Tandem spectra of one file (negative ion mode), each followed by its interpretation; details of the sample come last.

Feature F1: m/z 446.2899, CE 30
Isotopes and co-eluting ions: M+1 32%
Very strong (> 60 %): 446.2896 [precursor]. Strong (25–60 %): 74.0231 [C2H4NO2-].
Result: Tentative composition C26H40NO5-. Likely class: Steroids and steroid derivatives. Estimated probability 0.62. tR 4.9 min.
Chance of each structure for C26H41NO5 [M-H]-: 7-oxo-glycolithocholate, CC(CCC(=O)NCC(=O)O)C1CCC2C3C(=O)CC4CC(O)CCC4(C)C3CCC12C, p=0.30; other, p=0.70

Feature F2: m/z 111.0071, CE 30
Very strong (> 60 %): 83.0120 [C4H3O2- (loss of CO)]. Medium (5–25 %): 78.5581	111.0076 [precursor].
Result: C5H3O3-; most likely C5H4O3 as [M-H]-. No structure assigned. A better scan would help confirm this. Estimated probability 0.71. tR 4.9 min.
Chance of each structure for C5H4O3 [M-H]-: 3-hydroxy-2H-pyran-2-one, O=c1occcc1O, p=0.26; 3-Hydroxy-4H-pyran-4-one, O=c1ccocc1O, p=0.04; other, p=0.70

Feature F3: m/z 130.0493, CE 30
Very strong (> 60 %): 88.0388 [C3H6NO2- (loss of C2H2O)]. Medium (5–25 %): 65.5770	108.9664	115.0011.
Result: C5H8NO3-; most likely C5H9NO3 as [M-H]-. No structure assigned. A better scan would help confirm this. Estimated probability 0.78. tR 4.9 min.
Chance of each structure for C5H9NO3 [M-H]-: N-acetylalanine, CC(=O)NC(C)C(=O)O, p=0.19; N-Acetyl-beta-alanine, CC(=O)NCCC(=O)O, p=0.05; 2-[acetyl(methyl)amino]acetic acid, CC(=O)N(C)CC(=O)O, p=0.04; other, p=0.72

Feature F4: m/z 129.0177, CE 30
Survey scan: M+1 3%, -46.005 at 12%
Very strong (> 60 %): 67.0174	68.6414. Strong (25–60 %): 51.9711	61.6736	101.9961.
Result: Ion formula C5H5O4-; adduct and structure open. A better scan would help confirm this. Some main peaks are unassigned, so the spectrum may be mixed. tR 5.0 min.

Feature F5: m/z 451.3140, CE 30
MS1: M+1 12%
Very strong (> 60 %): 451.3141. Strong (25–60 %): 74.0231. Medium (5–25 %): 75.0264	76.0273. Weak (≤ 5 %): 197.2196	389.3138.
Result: Formula candidates: C25H43N2O5- 0.11. Low-mass fragments fit 74.0231 C2H4NO2-. tR 4.9 min.

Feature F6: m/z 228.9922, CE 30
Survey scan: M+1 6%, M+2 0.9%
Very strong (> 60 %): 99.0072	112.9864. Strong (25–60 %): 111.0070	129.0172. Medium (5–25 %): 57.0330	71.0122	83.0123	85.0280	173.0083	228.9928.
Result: Tentative composition C6H8ClO7-. What was isolated is the M+2 isotope of that ion. Estimated probability 0.65. tR 5.1 min.

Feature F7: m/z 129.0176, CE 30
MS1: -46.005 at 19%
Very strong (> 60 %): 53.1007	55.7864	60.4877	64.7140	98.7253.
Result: Tentative composition C5H5O4-. A better scan would help confirm this. Some main peaks are unassigned, so the spectrum may be mixed. tR 4.9 min.

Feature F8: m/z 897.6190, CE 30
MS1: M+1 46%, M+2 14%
Very strong (> 60 %): 448.3047. Medium (5–25 %): 74.0231 [C2H4NO2-].
Result: Tentative composition C52H85N2O10-. Estimated probability 0.76. tR 4.9 min.

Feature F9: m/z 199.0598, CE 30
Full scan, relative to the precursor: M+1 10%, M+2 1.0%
Very strong (> 60 %): 99.0435 [C5H7O2-]	139.0384 [C7H7O3- (loss of C2H4O2)]	199.0599 [precursor]. Strong (25–60 %): 87.0071 [C3H3O3-]	127.0381 [C6H7O3- (loss of C3H4O2)]. Medium (5–25 %): 55.0174 [C3H3O-]	59.0123 [C2H3O2-]	125.0229 [C6H5O3- (loss of C3H6O2)]	143.0333 [C6H7O4- (loss of C3H4O)]	181.0489 [C9H9O4- (loss of H2O)].
Result: Tentative composition C9H11O5-. This spectrum alone may not be enough to confirm it. Estimated probability 0.55. tR 5.1 min.

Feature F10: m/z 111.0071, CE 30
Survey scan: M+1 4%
Very strong (> 60 %): 83.0124 [C4H3O2- (loss of CO)]. Medium (5–25 %): 52.8783	55.0173 [C3H3O- (loss of C2O2)]	78.7527	81.0235.
Result: C5H3O3-; most likely C5H4O3 as [M-H]-. No structure assigned. A better scan would help confirm this. Estimated probability 0.81. tR 5.0 min.
Chance of each structure for C5H4O3 [M-H]-: 3-hydroxy-2H-pyran-2-one, O=c1occcc1O, p=0.07; 3-Hydroxy-4H-pyran-4-one, O=c1ccocc1O, p=0.03; other, p=0.90

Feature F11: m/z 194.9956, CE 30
Very strong (> 60 %): 80.9636 [HO3S-]	194.9956 [precursor].
Result: Tentative composition C5H7O6S-. Estimated probability 0.64. tR 5.0 min.

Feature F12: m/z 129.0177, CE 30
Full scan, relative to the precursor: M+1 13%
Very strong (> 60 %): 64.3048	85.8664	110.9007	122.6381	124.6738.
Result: Ion formula C5H5O4-; adduct and structure open. A better scan would help confirm this. Some main peaks are unassigned, so the spectrum may be mixed. tR 5.0 min.

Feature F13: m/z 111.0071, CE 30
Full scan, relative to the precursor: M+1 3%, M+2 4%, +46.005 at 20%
Very strong (> 60 %): 83.0121 [C4H3O2- (loss of CO)]. Strong (25–60 %): 55.0173 [C3H3O- (loss of C2O2)]. Medium (5–25 %): 111.0086 [precursor].
Result: C5H3O3-; most likely C5H4O3 as [M-H]-. No structure assigned. A better scan would help confirm this. Estimated probability 0.85. tR 5.1 min.
Chance of each structure for C5H4O3 [M-H]-: 3-hydroxy-2H-pyran-2-one, O=c1occcc1O, p=0.14; 3-Hydroxy-4H-pyran-4-one, O=c1ccocc1O, p=0.06; other, p=0.80

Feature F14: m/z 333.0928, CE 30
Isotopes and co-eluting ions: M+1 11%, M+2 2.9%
Very strong (> 60 %): 89.0228 [C3H5O3-]. Medium (5–25 %): 196.8529	243.0610 [C9H11N2O6- (loss of C3H6O3)]. Weak (≤ 5 %): 110.0233 [C5H4NO2-].
Result: Tentative composition C12H17N2O9-. Estimated probability 0.60. tR 5.1 min.

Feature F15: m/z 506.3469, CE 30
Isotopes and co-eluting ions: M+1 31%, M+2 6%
Very strong (> 60 %): 506.3466 [precursor]. Medium (5–25 %): 74.0231 [C2H4NO2-]. Weak (≤ 5 %): 442.3356	444.3480	448.3038 [C26H42NO5- (loss of C3H6O)].
Result: C29H48NO6-; most likely C29H49NO6 as [M-H]-. No structure assigned. Likely class: Steroids and steroid derivatives. Estimated probability 0.75. tR 5.2 min.

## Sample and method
Mass spectrometer: Thermo Q Exactive Plus Orbitrap
Run details: method: HILIC, negative mode; run type: pooled QC; material: Jejunum
Study: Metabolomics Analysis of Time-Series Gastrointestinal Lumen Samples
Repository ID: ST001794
